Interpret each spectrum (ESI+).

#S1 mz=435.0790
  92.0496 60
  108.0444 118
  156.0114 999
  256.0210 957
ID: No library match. Candidate ion formulas, none certain: C18H19N4O5S2+ (score 0.70, explains 78%). The first would be C18H18N4O5S2 as [M+H]+. Assuming C18H19N4O5S2+: assigned ions: 156.0114 C6H6NO2S+, 108.0444 C6H6NO+, 92.0496 C6H6N+. RT 9.3 min.

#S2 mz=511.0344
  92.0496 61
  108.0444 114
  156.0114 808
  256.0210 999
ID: Possibly a dimer of the ion at 256.0210. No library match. Formula: undetermined. Low-mass fragments fit 108.0444 C6H6NO+, 92.0496 C6H6N+. RT 8.6 min.

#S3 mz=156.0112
  65.0388 120 "C5H5+ (loss of CHNO2S)"
  68.0496 158 "C4H6N+ (loss of C2O2S)"
  82.0732 47
  92.0496 546 "C6H6N+ (loss of O2S)"
  96.0889 116
  108.0444 999 "C6H6NO+ (loss of OS)"
  110.0601 346
  110.1046 205
  115.0754 43
  120.0558 61
  138.0996 68
  156.0114 176 "C6H6NO2S+ (precursor)"
ID: [M+H-H2O]+ of C6H7NO3S; best candidate, uncertain: Sulfanilic acid, Nc1ccc(S(=O)(=O)O)cc1. This spectrum alone may not be enough to confirm it. Confidence 0.61. RT 9.5 min.
Candidates for C6H7NO3S [M+H-H2O]+, with the chance of each: Sulfanilic acid, Nc1ccc(S(=O)(=O)O)cc1 (0.61); not listed (0.39)

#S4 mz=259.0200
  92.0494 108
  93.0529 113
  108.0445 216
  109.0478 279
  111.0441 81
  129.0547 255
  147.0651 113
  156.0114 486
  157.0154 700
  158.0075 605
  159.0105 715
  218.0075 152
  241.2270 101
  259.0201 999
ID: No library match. Formula: undetermined. Low-mass fragments fit 147.0651 C6H11O4+. RT 9.3 min.

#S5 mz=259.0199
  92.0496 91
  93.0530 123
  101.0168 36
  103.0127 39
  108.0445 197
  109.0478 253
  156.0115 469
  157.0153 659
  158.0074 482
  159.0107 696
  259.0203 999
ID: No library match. Formula: undetermined. RT 8.6 min.

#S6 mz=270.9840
  57.0702 112
  71.0856 78
  79.0179 88 "C5H3O+"
  100.0090 304
  103.0754 106
  117.0911 83
  126.9961 153 "C4H3N2OS+"
  151.0324 173 "C7H7N2S+"
  179.0275 464 "C8H7N2OS+ (loss of CO3S)"
  207.0224 260 "C9H7N2O2S+ (loss of O2S)"
  220.7756 76
  229.2163 178
  242.9895 999 "C8H7N2O3S2+ (loss of CO)"
  270.9844 193 "C9H7N2O4S2+ (precursor)"
ID: Tentative composition C9H7N2O4S2+. Confidence 0.67. RT 8.8 min.

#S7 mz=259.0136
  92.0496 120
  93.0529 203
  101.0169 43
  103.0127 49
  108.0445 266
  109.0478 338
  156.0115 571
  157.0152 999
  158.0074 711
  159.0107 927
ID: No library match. Formula: undetermined. Low-mass fragments fit 108.0445 C6H6NO+, 92.0496 C6H6N+. RT 8.6 min.

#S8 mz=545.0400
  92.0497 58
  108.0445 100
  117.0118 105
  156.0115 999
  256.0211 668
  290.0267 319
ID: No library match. Formula: undetermined. Low-mass fragments fit 108.0445 C6H6NO+, 92.0497 C6H6N+. RT 8.7 min.

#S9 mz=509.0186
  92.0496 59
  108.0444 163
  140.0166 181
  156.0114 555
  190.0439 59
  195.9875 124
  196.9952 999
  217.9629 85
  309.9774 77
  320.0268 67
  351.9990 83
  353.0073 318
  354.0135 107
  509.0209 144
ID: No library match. Formula: undetermined. Low-mass fragments fit 108.0444 C6H6NO+, 92.0496 C6H6N+. RT 8.6 min.

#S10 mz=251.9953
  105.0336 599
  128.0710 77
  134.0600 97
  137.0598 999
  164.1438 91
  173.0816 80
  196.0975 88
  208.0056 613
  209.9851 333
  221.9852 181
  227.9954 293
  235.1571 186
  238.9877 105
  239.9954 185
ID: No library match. Formula: undetermined. Mass differences fit CH2O to 221.9852, C2H2O to 209.9851, CO2 to 208.0056. RT 9.1 min.

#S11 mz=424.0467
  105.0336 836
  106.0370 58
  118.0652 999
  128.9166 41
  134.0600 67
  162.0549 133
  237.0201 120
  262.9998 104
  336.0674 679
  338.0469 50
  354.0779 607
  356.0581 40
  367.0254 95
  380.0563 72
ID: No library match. Candidate ion formulas, none certain: C12H14N3O14+ (score 0.25, explains 73%). Low-mass fragments fit 118.0652 C8H8N+. RT 9.1 min.

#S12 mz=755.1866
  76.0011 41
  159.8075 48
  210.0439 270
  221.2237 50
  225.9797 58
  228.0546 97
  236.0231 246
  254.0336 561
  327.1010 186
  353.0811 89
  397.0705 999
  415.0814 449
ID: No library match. Candidate ion formulas, none certain: C38H37NaO13P+ (score 0.26, explains 92%). RT 9.2 min.

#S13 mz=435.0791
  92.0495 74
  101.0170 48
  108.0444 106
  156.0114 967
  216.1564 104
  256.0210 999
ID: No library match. Candidate ion formulas, none certain: C18H19N4O5S2+ (score 0.46, explains 67%). Low-mass fragments fit 108.0444 C6H6NO+, 92.0495 C6H6N+. RT 9.0 min.

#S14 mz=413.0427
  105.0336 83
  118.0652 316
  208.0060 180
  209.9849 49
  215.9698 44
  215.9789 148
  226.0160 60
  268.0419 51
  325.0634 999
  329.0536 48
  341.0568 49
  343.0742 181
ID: Probably not a sample metabolite as such: iron adduct ion, FeC18H17N2O6+. Confidence 0.65. RT 9.3 min.

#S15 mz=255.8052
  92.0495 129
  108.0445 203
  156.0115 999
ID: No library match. Formula: undetermined. RT 8.9 min.

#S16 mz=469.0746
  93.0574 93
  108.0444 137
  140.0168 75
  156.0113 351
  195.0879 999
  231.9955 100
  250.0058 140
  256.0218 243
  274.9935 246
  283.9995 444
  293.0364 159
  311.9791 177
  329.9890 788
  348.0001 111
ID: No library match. Formula: undetermined. Low-mass fragments fit 108.0444 C6H6NO+. RT 8.6 min.

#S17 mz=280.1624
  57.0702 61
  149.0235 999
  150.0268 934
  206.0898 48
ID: Tentatively Dibutyl phthalate, CCCCOC(=O)c1ccccc1C(=O)OCCCC or a related isomer (C16H22O4, [M+H]+). Class: Benzene and substituted derivatives. The selected precursor is its M+1 isotope peak. Confidence 0.52. RT 8.7 min.

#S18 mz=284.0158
  93.0336 36 "C6H5O+"
  100.0091 147
  101.0169 173 "C3H5N2S+"
  120.0445 64 "C7H6NO+ (*c1ccc(NC=O)cc1)"
  136.0395 105 "C7H6NO2+"
  138.0550 28 "C7H8NO2+"
  148.0507 152 "C7H6N3O+"
  162.9632 32 "C3H3N2O2S2+"
  168.0116 55 "C7H6NO2S+"
  184.0065 646 "C7H6NO3S+ (*S(=O)(=O)c1ccc(NC=O)cc1)"
  196.0552 160
  240.0447 42 "C9H10N3O3S+ (loss of CS)"
  284.0161 999 "C10H10N3O3S2+ (precursor)"
ID: [M+H]+ of C10H9N3O3S2, probably N-[4-(1,3-thiazol-2-ylsulfamoyl)phenyl]formamide, O=CNc1ccc(S(=O)(=O)Nc2nccs2)cc1. Class: Benzene and substituted derivatives. Confidence 0.73. RT 9.5 min.
Candidates for C10H9N3O3S2 [M+H]+, with the chance of each: N-[4-(1,3-thiazol-2-ylsulfamoyl)phenyl]formamide, O=CNc1ccc(S(=O)(=O)Nc2nccs2)cc1 (0.73); not listed (0.27)

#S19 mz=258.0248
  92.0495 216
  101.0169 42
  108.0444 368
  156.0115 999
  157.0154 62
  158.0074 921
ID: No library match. Formula: undetermined. RT 8.6 min.

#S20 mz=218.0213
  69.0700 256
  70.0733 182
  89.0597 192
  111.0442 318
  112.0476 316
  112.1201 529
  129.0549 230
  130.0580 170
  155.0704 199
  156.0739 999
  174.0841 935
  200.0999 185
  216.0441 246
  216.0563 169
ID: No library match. Formula: undetermined. Low-mass fragments fit 129.0549 C6H9O3+, 111.0442 C6H7O2+, 69.0700 C5H9+. RT 9.2 min.

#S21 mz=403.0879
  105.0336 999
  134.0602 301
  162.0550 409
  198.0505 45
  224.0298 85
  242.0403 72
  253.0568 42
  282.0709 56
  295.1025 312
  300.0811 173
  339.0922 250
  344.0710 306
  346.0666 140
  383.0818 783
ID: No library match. Formula: undetermined. Mass differences fit HF to 383.0818. RT 9.3 min.

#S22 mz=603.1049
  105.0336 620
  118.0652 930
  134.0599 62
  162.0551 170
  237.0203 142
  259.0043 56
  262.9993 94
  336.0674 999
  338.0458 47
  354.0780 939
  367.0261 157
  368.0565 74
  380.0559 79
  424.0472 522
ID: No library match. Formula: undetermined. Low-mass fragments fit 134.0599 C8H8NO+, 118.0652 C8H8N+. RT 9.0 min.

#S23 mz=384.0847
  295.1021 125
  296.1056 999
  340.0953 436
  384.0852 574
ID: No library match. Candidate ion formulas, none certain: C17H19ClNO7+ (score 0.10, explains 54%). Mass differences fit CO2 to 340.0953. RT 9.2 min.

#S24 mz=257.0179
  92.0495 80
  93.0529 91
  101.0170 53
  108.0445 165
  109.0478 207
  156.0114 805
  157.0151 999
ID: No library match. Formula: undetermined. RT 9.2 min.

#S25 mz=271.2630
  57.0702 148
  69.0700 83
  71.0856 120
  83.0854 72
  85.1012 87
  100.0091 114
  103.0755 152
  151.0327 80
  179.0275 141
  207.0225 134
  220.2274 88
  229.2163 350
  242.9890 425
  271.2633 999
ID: Ion C17H35O2+, likely [M+H]+ of C17H34O2; structure open. RT 9.2 min.

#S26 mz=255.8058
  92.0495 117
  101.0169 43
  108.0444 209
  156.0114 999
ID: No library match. Formula: undetermined. RT 9.3 min.

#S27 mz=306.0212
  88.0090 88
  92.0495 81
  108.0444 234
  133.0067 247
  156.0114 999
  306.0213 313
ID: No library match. Candidate ion formulas, none certain: C9H12N3O5S2+ (score 0.86, explains 92%). The first would be C9H11N3O5S2 as [M+H]+. Assuming C9H12N3O5S2+: assigned ions: 156.0114 C6H6NO2S+, 133.0067 C3H5N2O2S+, 108.0444 C6H6NO+, 92.0495 C6H6N+. RT 9.1 min.

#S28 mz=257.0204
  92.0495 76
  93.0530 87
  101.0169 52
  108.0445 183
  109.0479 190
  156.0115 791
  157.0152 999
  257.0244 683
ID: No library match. Formula: undetermined. RT 9.6 min.

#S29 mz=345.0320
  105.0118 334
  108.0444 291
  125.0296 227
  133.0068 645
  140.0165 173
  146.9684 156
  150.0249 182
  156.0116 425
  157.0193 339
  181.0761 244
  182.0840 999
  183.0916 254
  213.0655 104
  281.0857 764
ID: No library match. Formula: undetermined. Low-mass fragments fit 108.0444 C6H6NO+. RT 9.0 min.

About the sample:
Run details: method: laboratory 24; run type: pooled QC
Dataset: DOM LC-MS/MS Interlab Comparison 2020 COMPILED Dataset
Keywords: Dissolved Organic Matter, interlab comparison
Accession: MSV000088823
